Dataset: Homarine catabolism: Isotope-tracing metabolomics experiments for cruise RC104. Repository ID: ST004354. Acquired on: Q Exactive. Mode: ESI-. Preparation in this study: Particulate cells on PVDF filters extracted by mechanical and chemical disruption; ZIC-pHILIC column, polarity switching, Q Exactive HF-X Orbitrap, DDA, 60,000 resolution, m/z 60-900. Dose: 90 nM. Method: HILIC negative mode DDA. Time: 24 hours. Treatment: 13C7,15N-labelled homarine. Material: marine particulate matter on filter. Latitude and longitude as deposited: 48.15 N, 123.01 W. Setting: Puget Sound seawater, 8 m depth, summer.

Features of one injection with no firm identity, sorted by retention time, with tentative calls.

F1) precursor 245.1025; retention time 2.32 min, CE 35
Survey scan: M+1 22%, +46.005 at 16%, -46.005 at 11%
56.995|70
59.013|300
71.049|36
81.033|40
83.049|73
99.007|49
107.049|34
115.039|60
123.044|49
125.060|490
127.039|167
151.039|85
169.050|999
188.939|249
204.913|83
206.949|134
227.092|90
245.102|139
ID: Ion formula probably C11H17O6-.

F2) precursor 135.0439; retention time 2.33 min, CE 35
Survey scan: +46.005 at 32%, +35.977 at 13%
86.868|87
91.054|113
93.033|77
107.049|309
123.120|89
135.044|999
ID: Neutral losses: CO to 107.049, C2H2O to 93.033, CO2 to 91.054.

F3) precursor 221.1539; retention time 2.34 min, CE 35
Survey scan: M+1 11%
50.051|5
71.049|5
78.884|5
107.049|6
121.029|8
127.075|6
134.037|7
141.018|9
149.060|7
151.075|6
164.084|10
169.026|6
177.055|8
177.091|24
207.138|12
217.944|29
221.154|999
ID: Ion formula probably C14H21O2-. A better scan would help confirm this.

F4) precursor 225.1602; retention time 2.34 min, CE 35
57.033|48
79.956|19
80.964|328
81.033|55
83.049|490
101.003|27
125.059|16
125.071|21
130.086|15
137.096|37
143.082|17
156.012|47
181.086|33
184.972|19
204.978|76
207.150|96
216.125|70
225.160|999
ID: Composition C12H21N2O2-; not identified further. A better scan would help confirm this. The spectrum may be mixed.

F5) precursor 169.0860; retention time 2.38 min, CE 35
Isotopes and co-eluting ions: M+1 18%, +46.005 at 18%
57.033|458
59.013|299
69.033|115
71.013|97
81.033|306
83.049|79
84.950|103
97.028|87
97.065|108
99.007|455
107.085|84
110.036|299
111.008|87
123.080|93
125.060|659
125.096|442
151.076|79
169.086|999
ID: Composition C9H13O3-; not identified further. May be an in-source fragment.

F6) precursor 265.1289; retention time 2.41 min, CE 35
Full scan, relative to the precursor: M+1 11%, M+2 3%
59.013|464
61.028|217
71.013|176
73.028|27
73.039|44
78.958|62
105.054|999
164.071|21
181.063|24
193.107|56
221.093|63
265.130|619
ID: C11H21O7-; most likely C11H22O7 as [M-H]-. No structure assigned.

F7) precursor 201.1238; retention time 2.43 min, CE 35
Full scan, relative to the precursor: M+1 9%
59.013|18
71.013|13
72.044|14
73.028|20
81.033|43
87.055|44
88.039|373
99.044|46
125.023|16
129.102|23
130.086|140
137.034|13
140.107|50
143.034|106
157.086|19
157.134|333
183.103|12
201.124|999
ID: Composition C9H17N2O3-; not identified further. A better scan would help confirm this.

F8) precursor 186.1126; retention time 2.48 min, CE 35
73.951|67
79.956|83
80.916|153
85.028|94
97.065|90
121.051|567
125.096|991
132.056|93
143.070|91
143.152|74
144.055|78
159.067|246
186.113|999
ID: C9H16NO3-; most likely C9H17NO3 as [M-H]-. No structure assigned.

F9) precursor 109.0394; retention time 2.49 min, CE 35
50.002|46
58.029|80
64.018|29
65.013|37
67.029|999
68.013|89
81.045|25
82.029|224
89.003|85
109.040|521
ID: Neutral losses: HCN to 82.029, C2H2O to 67.029.

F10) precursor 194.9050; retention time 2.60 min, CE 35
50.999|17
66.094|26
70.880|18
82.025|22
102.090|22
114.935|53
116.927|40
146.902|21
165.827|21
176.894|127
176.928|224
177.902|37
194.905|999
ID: Likely inorganic or metal-containing ion. Confidence 0.80.

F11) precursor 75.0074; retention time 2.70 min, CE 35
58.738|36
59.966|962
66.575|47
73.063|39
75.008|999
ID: Likely inorganic or metal-containing ion. A better scan would help confirm this. Confidence 0.78.

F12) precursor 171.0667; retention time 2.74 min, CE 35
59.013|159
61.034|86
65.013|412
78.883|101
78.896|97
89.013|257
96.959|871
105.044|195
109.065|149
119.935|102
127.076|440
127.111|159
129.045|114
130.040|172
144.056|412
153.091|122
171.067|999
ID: Composition C9H7N4-; not identified further. May be an in-source fragment. The spectrum may be mixed.

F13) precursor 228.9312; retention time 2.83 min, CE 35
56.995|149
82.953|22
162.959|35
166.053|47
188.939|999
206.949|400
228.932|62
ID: Likely inorganic or metal-containing ion. Confidence 0.80.

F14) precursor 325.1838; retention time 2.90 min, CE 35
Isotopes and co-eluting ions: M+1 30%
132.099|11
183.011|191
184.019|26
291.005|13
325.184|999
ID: [M-H]- of C18H30O3S; a weak lead is Dodecylbenzenesulfonic acid, CCCCCCCCCCCCc1ccc(S(=O)(=O)O)cc1 or something close to it.

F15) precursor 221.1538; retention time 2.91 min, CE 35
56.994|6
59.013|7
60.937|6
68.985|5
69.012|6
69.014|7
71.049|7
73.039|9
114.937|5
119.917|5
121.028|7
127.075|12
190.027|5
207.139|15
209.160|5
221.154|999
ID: Ion formula probably C14H21O2-. A better scan would help confirm this.

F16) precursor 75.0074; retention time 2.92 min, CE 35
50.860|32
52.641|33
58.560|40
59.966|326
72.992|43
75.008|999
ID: Likely inorganic or metal-containing ion. A better scan would help confirm this. Confidence 0.78.

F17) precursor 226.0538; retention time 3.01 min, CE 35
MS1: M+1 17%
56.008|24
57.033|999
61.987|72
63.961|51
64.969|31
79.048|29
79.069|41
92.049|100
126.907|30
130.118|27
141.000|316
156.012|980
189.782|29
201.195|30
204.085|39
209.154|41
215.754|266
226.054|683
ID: Ion formula probably C10H12NO3S-. The call may need more than this one scan.

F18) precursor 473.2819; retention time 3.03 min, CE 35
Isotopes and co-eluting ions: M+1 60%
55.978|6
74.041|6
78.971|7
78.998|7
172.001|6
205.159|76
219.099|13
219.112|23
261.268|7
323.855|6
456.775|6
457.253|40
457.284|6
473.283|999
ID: Ion formula probably C28H42O4P-. A better scan would help confirm this.

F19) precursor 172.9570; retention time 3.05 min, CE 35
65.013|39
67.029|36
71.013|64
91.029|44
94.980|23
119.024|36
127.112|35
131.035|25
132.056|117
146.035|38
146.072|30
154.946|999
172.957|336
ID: Neutral losses: H2O to 154.946. Formula candidates: C7H3Cl2O- (23% of fragment height).

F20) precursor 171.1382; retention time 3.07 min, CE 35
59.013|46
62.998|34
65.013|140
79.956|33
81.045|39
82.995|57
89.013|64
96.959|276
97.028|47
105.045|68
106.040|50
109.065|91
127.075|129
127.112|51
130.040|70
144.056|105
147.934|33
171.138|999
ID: Ion formula probably C10H19O2-. The call may need more than this one scan. The spectrum may be mixed.

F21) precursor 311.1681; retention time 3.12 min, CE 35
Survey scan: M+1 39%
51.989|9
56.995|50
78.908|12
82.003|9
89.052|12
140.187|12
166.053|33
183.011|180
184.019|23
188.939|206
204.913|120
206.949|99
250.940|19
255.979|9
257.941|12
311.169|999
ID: C17H27O3S-; most likely C17H28O3S as [M-H]-. No structure assigned.

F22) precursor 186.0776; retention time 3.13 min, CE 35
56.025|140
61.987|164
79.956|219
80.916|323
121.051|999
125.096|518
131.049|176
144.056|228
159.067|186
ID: Ion formula probably C9H8N5-. The call may need more than this one scan.

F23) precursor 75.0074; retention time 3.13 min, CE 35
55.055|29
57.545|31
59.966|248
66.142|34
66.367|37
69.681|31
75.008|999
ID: Likely inorganic or metal-containing ion. A better scan would help confirm this. Confidence 0.78.

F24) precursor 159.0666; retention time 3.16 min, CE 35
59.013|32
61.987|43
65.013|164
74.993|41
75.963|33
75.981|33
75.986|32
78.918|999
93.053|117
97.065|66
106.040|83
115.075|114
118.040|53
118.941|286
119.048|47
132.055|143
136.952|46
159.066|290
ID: Ion formula probably C8H7N4-. A better scan would help confirm this. Much of the strong signal is not assigned to this ion.

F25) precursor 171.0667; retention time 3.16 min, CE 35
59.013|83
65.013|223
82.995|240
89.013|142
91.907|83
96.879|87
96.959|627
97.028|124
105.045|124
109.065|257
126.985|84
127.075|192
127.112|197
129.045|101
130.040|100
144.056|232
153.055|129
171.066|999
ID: Ion formula probably C9H7N4-. May be an in-source fragment.
